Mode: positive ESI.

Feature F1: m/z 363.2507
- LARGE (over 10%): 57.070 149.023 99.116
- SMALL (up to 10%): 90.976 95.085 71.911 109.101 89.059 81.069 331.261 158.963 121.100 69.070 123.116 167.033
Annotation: Tentatively Diheptyl phthalate, CCCCCCCOC(=O)c1ccccc1C(=O)OCCCCCCC or a related isomer (C22H34O4, [M+H]+). Likely class: Benzene and substituted derivatives. Retention time: 686 s.
Candidates for C22H34O4 [M+H]+, with the chance of each: Diisoheptyl phthalate, CC(C)CCCCOC(=O)c1ccccc1C(=O)OCCCCC(C)C, p=0.30; Diheptyl phthalate, CCCCCCCOC(=O)c1ccccc1C(=O)OCCCCCCC, p=0.13; bis(4,4-dimethylpentyl) benzene-1,2-dicarboxylate, CC(C)(C)CCCOC(=O)c1ccccc1C(=O)OCCCC(C)(C)C, p=0.08; bis(2-ethylpentyl) benzene-1,2-dicarboxylate, CCCC(CC)COC(=O)c1ccccc1C(=O)OCC(CC)CCC, p=0.05; bis(4-methylhexyl) benzene-1,2-dicarboxylate, CCC(C)CCCOC(=O)c1ccccc1C(=O)OCCCC(C)CC, p=0.05; other, p=0.39
Peak formulas, by exact mass: 57.070: C4H9+; 81.069: C6H9+; 95.085: C7H11+; 99.116: C7H15+; 109.101: C8H13+; 149.023: C8H5O3+

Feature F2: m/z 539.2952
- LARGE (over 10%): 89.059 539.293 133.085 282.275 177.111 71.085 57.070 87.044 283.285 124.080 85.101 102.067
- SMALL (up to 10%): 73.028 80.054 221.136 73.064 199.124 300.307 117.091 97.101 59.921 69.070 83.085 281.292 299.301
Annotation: Best ion formula, uncertain: C27H48KO8+. Another ion of the same compound would help confirm this. Retention time: 687 s.
Peak formulas, by exact mass: 57.070: C4H9+; 71.085: C5H11+; 73.028: C3H5O2+; 73.064: C4H9O+; 85.101: C6H13+; 87.044: C4H7O2+; 117.091: C6H13O2+; 539.293: C27H48KO8+ precursor

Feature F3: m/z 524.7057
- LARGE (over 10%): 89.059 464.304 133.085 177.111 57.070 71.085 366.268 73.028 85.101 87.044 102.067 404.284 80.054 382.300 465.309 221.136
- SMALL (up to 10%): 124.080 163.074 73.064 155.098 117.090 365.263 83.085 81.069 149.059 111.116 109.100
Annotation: Low-mass fragments fit 133.085 C6H13O3+, 117.090 C6H13O2+, 89.059 C4H9O2+, 87.044 C4H7O2+, 85.101 C6H13+, 83.085 C6H11+, 81.069 C6H9+, 73.064 C4H9O+, 73.028 C3H5O2+, 71.085 C5H11+, 57.070 C4H9+. Often a marker: 133.085 (polyethylene glycol unit), 89.059 (polyethylene glycol unit); isomers are possible. No formula scored well. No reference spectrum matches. Retention time: 687 s.

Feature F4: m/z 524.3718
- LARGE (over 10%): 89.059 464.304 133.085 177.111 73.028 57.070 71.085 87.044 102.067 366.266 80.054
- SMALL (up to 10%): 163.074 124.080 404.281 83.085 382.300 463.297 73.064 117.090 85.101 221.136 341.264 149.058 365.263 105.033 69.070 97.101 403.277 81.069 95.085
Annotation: Low-mass fragments fit 133.085 C6H13O3+, 117.090 C6H13O2+, 89.059 C4H9O2+, 87.044 C4H7O2+, 83.085 C6H11+, 73.064 C4H9O+, 73.028 C3H5O2+, 71.085 C5H11+, 57.070 C4H9+. Often a marker: 133.085 (polyethylene glycol unit), 89.059 (polyethylene glycol unit); isomers are possible. No formula scored well. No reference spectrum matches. Retention time: 688 s.

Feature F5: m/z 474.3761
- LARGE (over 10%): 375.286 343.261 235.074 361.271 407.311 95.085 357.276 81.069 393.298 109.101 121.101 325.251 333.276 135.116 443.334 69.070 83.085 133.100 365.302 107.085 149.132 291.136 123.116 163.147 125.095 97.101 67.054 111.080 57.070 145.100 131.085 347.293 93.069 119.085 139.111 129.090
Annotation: Ion C26H52NO6+, likely [M+NH4]+ of C26H48O6; structure open. This scan alone may not settle the call. Retention time: 691 s.
Peak formulas, by exact mass: 57.070: C4H9+; 67.054: C5H7+; 69.070: C5H9+; 81.069: C6H9+; 83.085: C6H11+; 93.069: C7H9+; 95.085: C7H11+; 97.101: C7H13+; 107.085: C8H11+; 109.101: C8H13+; 111.080: C7H11O+; 119.085: C9H11+; 121.101: C9H13+; 123.116: C9H15+; 125.095: C8H13O+; 129.090: C7H13O2+; 131.085: C10H11+; 133.100: C10H13+; 135.116: C10H15+; 139.111: C9H15O+; 145.100: C11H13+; 149.132: C11H17+; 163.147: C12H19+; 343.261: C23H35O2+; 347.293: C23H39O2+; 357.276: C24H37O2+; 361.271: C23H37O3+; 375.286: C24H39O3+ loss of C2H13NO3; 393.298: C24H41O4+ loss of C2H11NO2; 443.334: C25H47O6+ loss of CH5N

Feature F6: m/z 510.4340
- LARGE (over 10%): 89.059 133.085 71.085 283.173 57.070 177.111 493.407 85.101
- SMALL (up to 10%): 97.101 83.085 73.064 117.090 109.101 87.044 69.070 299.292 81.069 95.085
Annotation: Tentatively CCCCCCCCCCCCCCCOCCOCCOCCOCCOCCOCCO or a related isomer (C27H56O7, [M+NH4]+). Likely class: Organooxygen compounds. Retention time: 692 s.
Candidates for C27H56O7 [M+NH4]+, with the chance of each: CCCCCCCCCCCCCCCOCCOCCOCCOCCOCCOCCO, p=0.63; other, p=0.37
Peak formulas, by exact mass: 57.070: C4H9+; 71.085: C5H11+; 73.064: C4H9O+; 83.085: C6H11+; 85.101: C6H13+; 97.101: C7H13+; 283.173: C12H27O7+; 493.407: C27H57O7+ loss of NH3

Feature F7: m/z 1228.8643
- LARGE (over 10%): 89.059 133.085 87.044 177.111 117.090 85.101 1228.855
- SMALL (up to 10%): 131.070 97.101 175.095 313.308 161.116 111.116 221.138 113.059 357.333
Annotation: Ion C60H126NO23+, likely [M+NH4]+ of C60H122O23; structure open. Retention time: 693 s.
Candidates for C60H122O23 [M+NH4]+, with the chance of each: CCCCCCCCCCCCCCCCOCCOCCOCCOCCOCCOCCOCCOCCOCCOCCOCCOCCOCCOCCOCCOCCOCCOCCOCCOCCOCCOCCO, p=0.34; CCCCCCCCCCCCCCC(C)OCCOCCOCCOCCOCCOCCOCCOCCOCCOCCOCCOCCOCCOCCOCCOCCOCCOCCOCCOCCOCCOCCO (in silico), p=0.03; other, p=0.63
Peak formulas, by exact mass: 85.101: C6H13+; 87.044: C4H7O2+; 89.059: C4H9O2+; 97.101: C7H13+; 111.116: C8H15+; 113.059: C6H9O2+; 117.090: C6H13O2+; 131.070: C6H11O3+; 133.085: C6H13O3+; 161.116: C8H17O3+; 175.095: C8H15O4+; 177.111: C8H17O4+; 221.138: C10H21O5+; 313.308: C20H41O2+; 1228.855: C60H126NO23+ precursor

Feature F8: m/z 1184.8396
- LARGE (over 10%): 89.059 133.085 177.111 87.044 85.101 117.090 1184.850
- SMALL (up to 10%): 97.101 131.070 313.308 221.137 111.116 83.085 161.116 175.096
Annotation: Ion C58H122NO22+, likely [M+NH4]+ of C58H118O22; structure open. Retention time: 694 s.
Candidates for C58H118O22 [M+NH4]+, with the chance of each: CCCCCCCCCCCCCCCCOCCOCCOCCOCCOCCOCCOCCOCCOCCOCCOCCOCCOCCOCCOCCOCCOCCOCCOCCOCCOCCO, p=0.21; other, p=0.79
Peak formulas, by exact mass: 83.085: C6H11+; 85.101: C6H13+; 87.044: C4H7O2+; 89.059: C4H9O2+; 97.101: C7H13+; 111.116: C8H15+; 117.090: C6H13O2+; 131.070: C6H11O3+; 133.085: C6H13O3+; 161.116: C8H17O3+; 175.096: C8H15O4+; 177.111: C8H17O4+; 221.137: C10H21O5+; 313.308: C20H41O2+; 1184.850: C58H122NO22+ precursor

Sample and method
Listed for the study as a whole: environmental samples, Synechococcus
Acquired on: Q Exactive Plus
Preparation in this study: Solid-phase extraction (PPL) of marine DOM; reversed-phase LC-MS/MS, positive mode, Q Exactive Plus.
Sample metadata: material: marine dissolved organic matter; method: positive mode MS2, Q Exactive Plus
Project: DOM Inter-Laboratory-LCMS-2021-Lab030
Accession: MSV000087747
